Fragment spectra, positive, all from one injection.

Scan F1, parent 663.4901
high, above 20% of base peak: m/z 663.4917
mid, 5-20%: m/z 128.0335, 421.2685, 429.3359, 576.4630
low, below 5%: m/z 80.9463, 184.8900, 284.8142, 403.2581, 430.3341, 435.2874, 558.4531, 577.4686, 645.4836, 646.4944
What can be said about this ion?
[M+Na]+ of C36H68N2O7; a weak lead is Topostin D (D640), CCCCCCCCCCCCCC(CC(=O)NCC(=O)NC(CO)C(=O)O)OC(=O)CCCCCCCCCCCC(C)C or something close to it. Likely class: Carboxylic acids and derivatives. Retention time: 587 s.
Peak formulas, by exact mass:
- 663.4917 precursor
- 646.4944 C36H67N2NaO6+•
- 645.4836 C36H66N2NaO6+
- 421.2685 C21H38N2NaO5+
- 403.2581 C21H36N2NaO4+
Possible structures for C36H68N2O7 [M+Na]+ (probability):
- CC(C)CCCCCCCCCCCC(=O)OC(CCCCCCCCCCC(C)C)CC(=O)NCC(=O)NC(CO)C(=O)O (30%)
- Topostin D (D640), CCCCCCCCCCCCCC(CC(=O)NCC(=O)NC(CO)C(=O)O)OC(=O)CCCCCCCCCCCC(C)C (11%)
- NAGlySer 15:0/16:0, CCCCCCCCCCCCCCC(=O)OC(CCCCCCCC)CCCCCCC(=O)NCC(=O)NC(CO)C(=O)O (4%)
- CC(C)CCCCCCCCCCCC(CC(=O)NCC(=O)NC(CO)C(=O)O)OC(=O)CCCCCCCCCCC(C)C (in silico) (3%)
- something else (52%)

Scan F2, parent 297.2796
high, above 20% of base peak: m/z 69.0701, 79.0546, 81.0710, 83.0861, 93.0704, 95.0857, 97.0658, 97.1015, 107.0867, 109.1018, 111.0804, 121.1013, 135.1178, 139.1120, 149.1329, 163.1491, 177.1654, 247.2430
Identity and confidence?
Likely formula C19H36O2 ([M+H]+, ion C19H37O2+). Likely class: Fatty Acyls. Retention time: 477 s.
Peak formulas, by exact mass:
- 247.2430 C18H31+
- 163.1491 C12H19+
- 149.1329 C11H17+
- 139.1120 C9H15O+
- 135.1178 C10H15+
- 121.1013 C9H13+
- 111.0804 C7H11O+
- 109.1018 C8H13+
- 107.0867 C8H11+
- 97.1015 C7H13+
- 97.0658 C6H9O+
- 95.0857 C7H11+
- 93.0704 C7H9+
- 83.0861 C6H11+
- 81.0710 C6H9+
- 79.0546 C6H7+
- 69.0701 C5H9+

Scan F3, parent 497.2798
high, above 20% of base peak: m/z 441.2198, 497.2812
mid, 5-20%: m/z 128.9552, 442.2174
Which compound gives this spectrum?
Tentatively bis(2,4-ditert-butylphenyl) hydrogen phosphate, CC(C)(C)c1ccc(OP(=O)(O)Oc2ccc(C(C)(C)C)cc2C(C)(C)C)c(C(C)(C)C)c1 (C28H43O4P, [M+Na]+). Likely class: Organic phosphoric acids and derivatives. This ion alone may not settle the call. Retention time: 470 s.
Peak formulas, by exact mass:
- 497.2812 precursor
- 441.2198 C24H35NaO4P+

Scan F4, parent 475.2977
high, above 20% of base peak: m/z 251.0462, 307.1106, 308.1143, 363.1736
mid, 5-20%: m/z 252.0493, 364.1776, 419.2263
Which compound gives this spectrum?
Likely formula C28H43O4P ([M+H]+, ion C28H44O4P+). Likely class: Organic phosphoric acids and derivatives. Retention time: 469 s.
Peak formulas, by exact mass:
- 363.1736 C20H28O4P+
- 307.1106 C16H20O4P+
- 251.0462 C12H12O4P+
Possible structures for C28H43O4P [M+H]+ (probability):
- bis(2,4-ditert-butylphenyl) hydrogen phosphate, CC(C)(C)c1ccc(OP(=O)(O)Oc2ccc(C(C)(C)C)cc2C(C)(C)C)c(C(C)(C)C)c1 (30%)
- bis(2,6-ditert-butylphenyl) hydrogen phosphate, CC(C)(C)c1cccc(C(C)(C)C)c1OP(=O)(O)Oc1c(C(C)(C)C)cccc1C(C)(C)C (7%)
- CC(C)(C)CC(C)(C)c1ccc(OP(=O)(O)Oc2ccc(C(C)(C)CC(C)(C)C)cc2)cc1 (4%)
- bis(3,5-ditert-butylphenyl) hydrogen phosphate, CC(C)(C)c1cc(OP(=O)(O)Oc2cc(C(C)(C)C)cc(C(C)(C)C)c2)cc(C(C)(C)C)c1 (3%)
- something else (56%)

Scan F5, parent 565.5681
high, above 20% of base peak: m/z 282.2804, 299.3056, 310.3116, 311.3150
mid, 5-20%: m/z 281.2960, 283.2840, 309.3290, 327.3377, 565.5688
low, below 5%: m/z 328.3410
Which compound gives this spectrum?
Likely N-[2-(hexadecanoylamino)ethyl]octadecanamide, CCCCCCCCCCCCCCCCCC(=O)NCCNC(=O)CCCCCCCCCCCCCCC or a close isomer (C36H72N2O2, [M+H]+). Likely class: Fatty Acyls. Retention time: 568 s.
Peak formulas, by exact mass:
- 565.5688 precursor
- 327.3377 C20H43N2O+
- 310.3116 C20H40NO+
- 309.3290 C20H41N2+
- 299.3056 C18H39N2O+
- 282.2804 C18H36NO+
- 281.2960 C18H37N2+
Possible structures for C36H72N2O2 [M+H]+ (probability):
- N-[2-(hexadecanoylamino)ethyl]octadecanamide, CCCCCCCCCCCCCCCCCC(=O)NCCNC(=O)CCCCCCCCCCCCCCC (73%)
- something else (27%)

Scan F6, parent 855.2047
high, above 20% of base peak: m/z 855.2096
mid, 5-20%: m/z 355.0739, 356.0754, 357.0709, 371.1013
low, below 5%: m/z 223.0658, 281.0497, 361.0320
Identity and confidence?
Likely siloxane background ion. Retention time: 610 s.

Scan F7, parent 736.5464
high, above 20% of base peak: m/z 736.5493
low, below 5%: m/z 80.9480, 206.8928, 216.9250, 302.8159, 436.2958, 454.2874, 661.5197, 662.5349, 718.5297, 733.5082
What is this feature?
Ion formula probably C44H75NNaO6+. A better scan would help confirm this. Retention time: 615 s.

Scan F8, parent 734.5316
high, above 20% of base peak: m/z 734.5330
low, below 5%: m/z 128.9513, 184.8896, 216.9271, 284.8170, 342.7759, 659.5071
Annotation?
Ion formula probably C44H73NNaO6+. A better scan would help confirm this. Retention time: 597 s.

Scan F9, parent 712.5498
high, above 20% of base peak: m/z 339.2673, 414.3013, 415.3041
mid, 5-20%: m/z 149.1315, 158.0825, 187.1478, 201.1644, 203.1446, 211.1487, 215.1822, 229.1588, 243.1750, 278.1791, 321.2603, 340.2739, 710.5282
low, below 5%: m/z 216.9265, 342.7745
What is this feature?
[M+H]+ of C44H73NO6; a weak lead is CCCCCC=CCC=CCCCCCCCC(=O)OC1CCC2(C)C(CCC3C2CC(O)C2(C)C(C(C)CCC(=O)NCC(=O)O)CCC32)C1 or something close to it. Likely class: Steroids and steroid derivatives. Retention time: 588 s.
Peak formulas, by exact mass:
- 414.3013 C26H40NO3+
- 321.2603 C24H33+
- 243.1750 C17H23O+
- 229.1588 C16H21O+
- 211.1487 C16H19+
- 203.1446 C14H19O+
- 201.1644 C15H21+
- 187.1478 C14H19+
- 158.0825 C7H12NO3+
Possible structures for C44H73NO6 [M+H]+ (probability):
- CCCCCC=CCC=CCCCCCCCC(=O)OC1CCC2(C)C(CCC3C2CC(O)C2(C)C(C(C)CCC(=O)NCC(=O)O)CCC32)C1 (57%)
- something else (43%)

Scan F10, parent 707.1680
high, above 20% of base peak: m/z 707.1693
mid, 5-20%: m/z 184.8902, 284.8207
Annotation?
Likely siloxane background ion. A better scan would help confirm this. Retention time: 559 s.

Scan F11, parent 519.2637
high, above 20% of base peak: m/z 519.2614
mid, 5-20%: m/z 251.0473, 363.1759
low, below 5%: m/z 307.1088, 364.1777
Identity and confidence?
Ion formula probably C32H36N2NaO3+. This ion alone may not settle the call. Retention time: 471 s.
Peak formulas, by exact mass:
- 519.2614 precursor
- 363.1759 C27H23O+

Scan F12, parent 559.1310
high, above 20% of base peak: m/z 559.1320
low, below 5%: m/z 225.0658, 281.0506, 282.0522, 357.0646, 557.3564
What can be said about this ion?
Likely siloxane background ion. A better scan would help confirm this. Retention time: 495 s.

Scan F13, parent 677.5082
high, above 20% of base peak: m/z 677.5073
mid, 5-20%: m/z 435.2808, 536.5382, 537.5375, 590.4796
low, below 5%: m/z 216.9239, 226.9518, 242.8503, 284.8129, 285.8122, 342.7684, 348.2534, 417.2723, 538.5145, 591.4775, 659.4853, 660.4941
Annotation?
Ion formula C37H70N2NaO7+; adduct and structure open. A better scan would help confirm this. Retention time: 600 s.

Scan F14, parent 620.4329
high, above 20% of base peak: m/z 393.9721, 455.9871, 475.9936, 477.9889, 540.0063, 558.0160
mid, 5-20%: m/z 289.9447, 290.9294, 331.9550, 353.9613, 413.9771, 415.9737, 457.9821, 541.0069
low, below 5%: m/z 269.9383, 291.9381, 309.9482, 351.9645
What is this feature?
Ion formula probably C39H58NO5+. This ion alone may not settle the call. Some main peaks are unassigned, so the spectrum may be mixed. Retention time: 482 s.

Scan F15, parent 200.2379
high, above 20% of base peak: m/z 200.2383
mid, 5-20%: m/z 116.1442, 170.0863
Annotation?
Ion formula C13H30N+; adduct and structure open. Retention time: 580 s.
Peak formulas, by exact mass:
- 200.2383 precursor
- 116.1442 C7H18N+

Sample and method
Organism: Homo sapiens
Instrument: maXis
Preparation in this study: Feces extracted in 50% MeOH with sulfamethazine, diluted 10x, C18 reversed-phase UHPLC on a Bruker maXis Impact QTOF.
Extract: 50% methanol
Method: C18 RP-UHPLC, Bruker maXis Impact
Clinical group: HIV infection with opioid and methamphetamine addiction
Treatment: no buffer
Material: feces
Project: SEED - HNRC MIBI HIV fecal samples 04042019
